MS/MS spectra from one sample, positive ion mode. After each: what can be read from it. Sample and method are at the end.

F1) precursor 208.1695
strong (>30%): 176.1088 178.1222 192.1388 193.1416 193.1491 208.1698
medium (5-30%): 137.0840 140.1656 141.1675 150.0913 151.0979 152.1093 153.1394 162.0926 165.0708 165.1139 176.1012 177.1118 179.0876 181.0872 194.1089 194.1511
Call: Tentative composition C13H22NO+. A better scan would help confirm this. Retention 4.1 min. CE 15.

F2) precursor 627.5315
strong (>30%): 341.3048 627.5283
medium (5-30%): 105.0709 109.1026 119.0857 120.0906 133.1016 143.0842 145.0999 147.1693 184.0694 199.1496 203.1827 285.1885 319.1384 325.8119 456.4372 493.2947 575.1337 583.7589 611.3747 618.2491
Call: Small ions: 133.1016 C10H13+, 119.0857 C9H11+, 105.0709 C8H9+. Retention 3.6 min. CE 15.

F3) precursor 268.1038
strong (>30%): 136.0623 [C5H6N5+]
medium (5-30%): 119.0360 [C5H3N4+]
weak (<5%): 137.0657
Call: [M+H]+ of C10H13N5O4; best candidate, uncertain: Adenosine, Nc1ncnc2c1ncn2C1OC(CO)C(O)C1O. Retention 3.9 min. CE 15.
Ranked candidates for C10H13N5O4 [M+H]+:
  Adenosine, Nc1ncnc2c1ncn2C1OC(CO)C(O)C1O (0.56)
  none of these (0.44)

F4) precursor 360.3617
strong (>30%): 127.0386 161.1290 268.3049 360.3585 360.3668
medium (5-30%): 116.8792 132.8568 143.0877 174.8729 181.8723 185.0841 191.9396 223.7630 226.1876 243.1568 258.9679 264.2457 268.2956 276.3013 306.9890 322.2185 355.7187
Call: Ion formula C25H46N+; adduct and structure open. A better scan would help confirm this. Some main peaks are unassigned, so the spectrum may be mixed. Retention 5.3 min. CE 15.

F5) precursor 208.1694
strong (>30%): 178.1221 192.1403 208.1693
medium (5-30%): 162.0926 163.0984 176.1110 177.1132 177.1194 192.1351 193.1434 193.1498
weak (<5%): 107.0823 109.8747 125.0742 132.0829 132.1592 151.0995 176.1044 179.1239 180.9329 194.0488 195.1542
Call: Tentative composition C13H22NO+. A better scan would help confirm this. Retention 5.7 min. CE 15.

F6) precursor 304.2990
strong (>30%): 212.2362 [C14H30N+ (C7H8 lost)] 304.2986 [precursor]
medium (5-30%): 103.0297 113.8566 145.9436 176.0922 192.9810 193.7931 208.9100 217.9847 224.8560 230.2467 232.0945 244.8569 249.9946 262.1736 263.2006 270.0812 280.0017 289.8243 298.0640 299.7456
Call: [M]+ of C21H38N; a weak lead is Benzododecinium, CCCCCCCCCCCC[N+](C)(C)Cc1ccccc1 or something close to it. Likely class: Benzene and substituted derivatives. Retention 4.0 min. CE 15.
Ranked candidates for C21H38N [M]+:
  Benzododecinium, CCCCCCCCCCCC[N+](C)(C)Cc1ccccc1 (0.57)
  none of these (0.43)

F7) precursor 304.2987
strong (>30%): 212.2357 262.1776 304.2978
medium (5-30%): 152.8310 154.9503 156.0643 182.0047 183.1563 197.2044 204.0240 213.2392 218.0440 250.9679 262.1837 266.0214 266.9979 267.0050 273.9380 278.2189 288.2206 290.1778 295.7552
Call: Tentative composition C21H38N+. Retention 5.4 min. CE 15.

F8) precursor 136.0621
strong (>30%): 119.0344 [C5H3N4+ (NH3 lost)] 136.0632 [precursor]
medium (5-30%): 129.1577 136.0581
Call: Ion formula C5H6N5+; adduct and structure open. A better scan would help confirm this. Retention 3.9 min. CE 15.

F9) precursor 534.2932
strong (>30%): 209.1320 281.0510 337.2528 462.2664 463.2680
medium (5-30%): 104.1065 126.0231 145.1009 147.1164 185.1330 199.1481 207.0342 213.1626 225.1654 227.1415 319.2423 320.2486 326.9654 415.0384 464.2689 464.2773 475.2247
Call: Tentative composition C24H50KNO7P+. This ion alone may not settle the call. Retention 4.1 min. CE 15.

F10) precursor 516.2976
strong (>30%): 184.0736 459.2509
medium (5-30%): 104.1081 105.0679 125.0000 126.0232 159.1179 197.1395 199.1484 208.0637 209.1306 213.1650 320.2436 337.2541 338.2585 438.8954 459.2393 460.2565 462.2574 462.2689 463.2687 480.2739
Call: Mass differences fit 3 H2O to 462.2689. Small ions: 159.1179 C12H15+, 104.1081 C5H14NO+. Retention 4.1 min. CE 15.

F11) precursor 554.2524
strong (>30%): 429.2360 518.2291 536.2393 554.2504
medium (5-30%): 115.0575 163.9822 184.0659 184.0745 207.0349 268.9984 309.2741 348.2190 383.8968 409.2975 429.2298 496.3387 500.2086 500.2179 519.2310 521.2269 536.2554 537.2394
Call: Tentative formulas, best first: C27H41NO9P+ (score 0.18, explains 69%). Retention 3.6 min. CE 15.

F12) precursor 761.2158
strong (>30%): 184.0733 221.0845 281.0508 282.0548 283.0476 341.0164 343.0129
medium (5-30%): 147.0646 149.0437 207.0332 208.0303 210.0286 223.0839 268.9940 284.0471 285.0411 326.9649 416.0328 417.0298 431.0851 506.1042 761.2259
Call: Likely siloxane background ion. A better scan would help confirm this. Retention 4.2 min. CE 15.

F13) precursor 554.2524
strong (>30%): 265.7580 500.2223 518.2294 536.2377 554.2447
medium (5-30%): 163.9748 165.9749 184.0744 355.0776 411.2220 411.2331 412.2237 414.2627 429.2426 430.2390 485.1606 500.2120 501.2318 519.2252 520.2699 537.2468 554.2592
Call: Mass differences fit H2S to 520.2699, 3 H2O to 500.2223. Retention 4.1 min. CE 15.

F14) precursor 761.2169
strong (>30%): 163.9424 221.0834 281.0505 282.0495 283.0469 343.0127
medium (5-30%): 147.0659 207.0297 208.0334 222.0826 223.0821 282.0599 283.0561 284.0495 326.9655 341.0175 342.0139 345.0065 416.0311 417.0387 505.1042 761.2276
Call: Likely siloxane background ion. Retention 4.8 min. CE 15.

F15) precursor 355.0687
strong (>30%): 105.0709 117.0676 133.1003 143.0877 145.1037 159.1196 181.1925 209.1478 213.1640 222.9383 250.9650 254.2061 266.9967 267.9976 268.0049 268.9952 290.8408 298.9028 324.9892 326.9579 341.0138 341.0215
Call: Small ions: 105.0709 C8H9+. The spectrum may be mixed. Retention 5.0 min. CE 15.

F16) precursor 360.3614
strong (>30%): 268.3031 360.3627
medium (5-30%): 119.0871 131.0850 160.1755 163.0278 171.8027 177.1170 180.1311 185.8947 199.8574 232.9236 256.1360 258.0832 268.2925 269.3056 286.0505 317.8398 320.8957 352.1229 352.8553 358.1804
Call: Tentative composition C25H46N+. Some main peaks are unassigned, so the spectrum may be mixed. Retention 5.8 min. CE 15.

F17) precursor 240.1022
strong (>30%): 240.1022 [precursor]
medium (5-30%): 115.0532 [C9H7+] 129.0701 [C10H9+] 141.0710 [C11H9+ (C4H5NO2 lost)] 157.0648 [C11H9O+ (C4H5NO lost)] 167.0742 [C12H9N+•] 196.1128 [C14H14N+ (CO2 lost)] 212.0730 212.1068 [C14H14NO+ (CO lost)]
weak (<5%): 105.0345 [C7H5O+] 127.0566 128.0638 129.0750 139.0544 [C11H7+] 142.0656 [C10H8N+ (C5H6O2 lost)] 154.0681 156.0833 157.0596 158.0703 165.0700 [C13H9+ (C2H5NO2 lost)] 168.0826 194.0975 [C14H12N+ (CH2O2 lost)]
Call: Tentative composition C15H14NO2+. A better scan would help confirm this. Retention 4.9 min. CE 15.

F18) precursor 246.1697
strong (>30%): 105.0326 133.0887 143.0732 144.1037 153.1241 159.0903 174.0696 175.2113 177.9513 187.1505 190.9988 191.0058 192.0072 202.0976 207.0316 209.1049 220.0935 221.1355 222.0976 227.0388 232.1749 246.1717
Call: Tentative composition C12H24NO4+. A better scan would help confirm this. Some main peaks are unassigned, so the spectrum may be mixed. Retention 5.8 min. CE 15.

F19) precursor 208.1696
strong (>30%): 178.1230 [C11H16NO+ (C2H6 lost)] 192.1381 [C12H18NO+ (CH4 lost)] 193.1439 208.1698 [precursor]
medium (5-30%): 103.9243 137.0479 151.0963 154.0889 162.0932 176.1069 177.1127 179.8835 181.1061
weak (<5%): 127.1058 133.1152 133.8469 137.0436 163.0903 167.1452 190.8207 191.2095 195.0962
Call: Likely formula C13H21NO ([M+H]+, ion C13H22NO+). A better scan would help confirm this. Retention 4.9 min. CE 15.

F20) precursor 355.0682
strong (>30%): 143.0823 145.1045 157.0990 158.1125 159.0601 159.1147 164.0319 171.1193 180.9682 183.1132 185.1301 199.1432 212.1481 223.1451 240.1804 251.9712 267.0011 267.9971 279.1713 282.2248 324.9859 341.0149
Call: Not annotated. The spectrum may be mixed. Retention 5.6 min. CE 15.

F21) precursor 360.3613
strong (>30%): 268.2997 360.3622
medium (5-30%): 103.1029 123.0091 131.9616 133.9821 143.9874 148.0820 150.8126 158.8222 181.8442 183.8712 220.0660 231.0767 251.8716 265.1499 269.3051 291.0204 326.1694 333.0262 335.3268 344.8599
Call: [M]+ of C25H46N; a weak lead is Cetalkonium, CCCCCCCCCCCCCCCC[N+](C)(C)Cc1ccccc1 or something close to it. Some main peaks are unassigned, so the spectrum may be mixed. Retention 4.2 min. CE 15.

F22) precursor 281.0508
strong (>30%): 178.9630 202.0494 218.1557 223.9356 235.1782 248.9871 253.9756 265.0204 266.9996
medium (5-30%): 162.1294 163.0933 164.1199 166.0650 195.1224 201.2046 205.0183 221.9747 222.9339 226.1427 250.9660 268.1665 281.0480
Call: Tentative composition C20H10P+. Possibly formed in the source. Some main peaks are unassigned, so the spectrum may be mixed. The spectrum may be mixed. Retention 5.0 min. CE 15.

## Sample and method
MS platform: Waters SYNAPT G2-S
